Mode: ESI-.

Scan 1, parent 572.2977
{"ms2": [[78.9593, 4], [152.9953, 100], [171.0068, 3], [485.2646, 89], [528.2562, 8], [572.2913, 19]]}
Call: Tentatively the lipid LPS 22:4 (C28H48NO9P, [M-H]-). Eluted at 3.6 min. Energy setting: 30.
Assigned peaks: 485.2646: C25H42O7P-; 152.9953: C3H6O5P-

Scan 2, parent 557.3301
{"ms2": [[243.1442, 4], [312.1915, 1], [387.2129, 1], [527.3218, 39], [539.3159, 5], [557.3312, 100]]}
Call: Ion C25H45N6O8-, likely [M-H]- of C25H46N6O8; structure open. Eluted at 3.7 min. Energy setting: 30.
Assigned peaks: 557.3312: precursor; 527.3218: C24H43N6O7-

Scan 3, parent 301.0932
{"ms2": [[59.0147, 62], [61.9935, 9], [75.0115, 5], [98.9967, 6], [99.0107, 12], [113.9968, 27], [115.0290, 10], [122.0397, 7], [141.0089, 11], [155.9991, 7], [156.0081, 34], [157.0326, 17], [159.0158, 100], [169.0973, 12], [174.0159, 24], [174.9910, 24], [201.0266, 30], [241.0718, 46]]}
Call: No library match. No confident formula. Precursor loses C2H4O2 to 241.0718. Small ions: 59.0147 C2H3O2-. The spectrum may be mixed. Eluted at 3.7 min. Energy setting: 30.

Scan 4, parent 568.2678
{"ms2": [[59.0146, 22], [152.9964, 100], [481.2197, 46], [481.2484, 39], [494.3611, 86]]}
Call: Tentatively the lipid LPS 22:6 (C28H44NO9P, [M-H]-). Eluted at 3.7 min. Energy setting: 30.
Assigned peaks: 481.2484: C28H35NO6-•; 152.9964: C3H6O5P-; 59.0146: C2H3O2-

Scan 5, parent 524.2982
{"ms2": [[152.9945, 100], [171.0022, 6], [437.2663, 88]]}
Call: Tentatively the lipid LPS 18:0 (C24H48NO9P, [M-H]-). Eluted at 3.7 min. Energy setting: 30.

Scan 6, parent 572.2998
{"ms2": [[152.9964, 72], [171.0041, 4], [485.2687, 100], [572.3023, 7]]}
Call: Tentatively the lipid LPS 22:4 (C28H48NO9P, [M-H]-). Eluted at 3.7 min. Energy setting: 30.
Assigned peaks: 572.3023: precursor; 485.2687: C25H42O7P-; 152.9964: C3H6O5P-

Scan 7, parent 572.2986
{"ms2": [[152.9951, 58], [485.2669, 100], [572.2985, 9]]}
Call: Tentatively the lipid LPS 20:1 (C26H50NO9P, [M+Na-2H]-). This ion alone may not settle the call. Eluted at 3.7 min. Energy setting: 30.

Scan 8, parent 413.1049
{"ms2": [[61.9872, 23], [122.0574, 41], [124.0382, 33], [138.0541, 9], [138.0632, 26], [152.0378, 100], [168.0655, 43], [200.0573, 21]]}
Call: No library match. Formula candidates: C21H16F3N4S- (90% of fragment height). Assuming C21H16F3N4S-: assigned ions: 138.0541 C5H7F3N-, 124.0382 C4H5F3N-. Eluted at 3.8 min. Energy setting: 30.

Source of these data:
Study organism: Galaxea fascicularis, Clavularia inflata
MS platform: ABI Sciex 6600 TripleTOF
Preparation in this study: Frozen holobiont ground, extracted with methanol/acetonitrile/water (2:2:1), dried, reconstituted in acetonitrile/water; HILIC (BEH Amide) LC-MS/MS on TripleTOF 6600, IDA, positive and negative modes.
Material: whole coral holobiont
Time: 72 h
Method: HILIC, negative mode
Treatment: control (27 °C)
Sample: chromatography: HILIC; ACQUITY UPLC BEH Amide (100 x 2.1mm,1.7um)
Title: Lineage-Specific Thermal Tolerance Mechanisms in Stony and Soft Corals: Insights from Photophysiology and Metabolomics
